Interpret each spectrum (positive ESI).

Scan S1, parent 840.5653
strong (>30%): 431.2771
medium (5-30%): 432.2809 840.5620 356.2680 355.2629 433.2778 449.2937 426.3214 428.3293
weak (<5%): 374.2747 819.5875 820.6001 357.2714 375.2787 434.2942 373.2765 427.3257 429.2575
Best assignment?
Tentative composition C48H80NaO10+. What was isolated is the M+1 isotope of that ion. (p = 0.71). RT = 6.3 min

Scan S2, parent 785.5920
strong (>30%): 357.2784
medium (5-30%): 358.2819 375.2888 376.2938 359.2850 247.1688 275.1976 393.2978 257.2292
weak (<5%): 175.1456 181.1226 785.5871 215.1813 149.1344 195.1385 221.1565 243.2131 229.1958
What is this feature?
[2M+H]+ of C24H40O4; probably ChenoDeoxyCholic acid, CC(CCC(=O)O)C1CCC2C3C(O)CC4CC(O)CCC4(C)C3CCC12C or a near isomer. Likely class: Steroids and steroid derivatives. Another ion of the same compound would help confirm this. (p = 0.79). RT = 7.2 min.
Annotated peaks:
  785.5871 = C48H81O8+ (precursor)
  393.2978 = C24H41O4+
  375.2888 = C24H39O3+
  357.2784 = C24H37O2+
  247.1688 = C16H23O2+
  195.1385 = C12H19O2+
  181.1226 = C11H17O2+

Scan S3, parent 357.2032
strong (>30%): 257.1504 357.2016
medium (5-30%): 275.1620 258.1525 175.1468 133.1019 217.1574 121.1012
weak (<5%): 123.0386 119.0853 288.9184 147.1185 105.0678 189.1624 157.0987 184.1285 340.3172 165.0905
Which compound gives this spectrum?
C20H30NaO4+; most likely C20H30O4 as [M+Na]+. No structure assigned. Likely class: Prenol lipids. (p = 0.80). RT = 8.1 min.
Candidates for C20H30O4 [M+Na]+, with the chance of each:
  Crispanone, CC=C(C)C(=O)OC1C=C(C)CCC2(O)C(C(C)C)CC(=O)C12C, p=11%
  Lapidine, CC=C(C)C(=O)OC1CC(C)=CC(=O)C2(C)CCC(O)(C(C)C)C12, p=9%
  CC=C(C)C(=O)OC1C=C(C)CCC2(O)C(C(C)C)C(=O)CC12C, p=6%
  not listed, p=74%
Annotated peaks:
  357.2016 = C20H30NaO4+ (precursor)
  275.1620 = C15H24NaO3+ (loss of C5H6O)
  257.1504 = C15H22NaO2+
  189.1624 = C14H21+
  133.1019 = C10H13+
  121.1012 = C9H13+
  119.0853 = C9H11+

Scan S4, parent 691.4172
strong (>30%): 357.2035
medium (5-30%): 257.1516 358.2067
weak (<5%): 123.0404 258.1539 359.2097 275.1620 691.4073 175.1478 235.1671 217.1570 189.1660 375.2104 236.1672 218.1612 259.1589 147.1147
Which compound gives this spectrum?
Tentative composition C40H60NaO8+. Likely class: Prenol lipids. (p = 0.82). RT = 8.1 min.
Annotated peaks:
  257.1516 = C15H22NaO2+

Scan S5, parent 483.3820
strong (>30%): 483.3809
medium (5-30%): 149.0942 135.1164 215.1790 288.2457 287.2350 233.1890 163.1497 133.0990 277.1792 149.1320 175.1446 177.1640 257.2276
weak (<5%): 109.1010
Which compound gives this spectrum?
Tentative composition C32H51O3+. (p = 0.85). RT = 12.4 min.
Annotated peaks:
  483.3809 = C32H51O3+ (precursor)
  288.2457 = C20H32O+•
  287.2350 = C20H31O+
  277.1792 = C17H25O3+
  257.2276 = C19H29+
  233.1890 = C16H25O+
  215.1790 = C16H23+
  177.1640 = C13H21+
  149.1320 = C11H17+
  135.1164 = C10H15+
  109.1010 = C8H13+

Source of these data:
Sample origin: Homo sapiens
MS platform: maXis
Study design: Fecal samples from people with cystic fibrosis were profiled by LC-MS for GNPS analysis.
Sample metadata: clinical group: cystic fibrosis; material: feces
Data set: CF Fecal study
Repository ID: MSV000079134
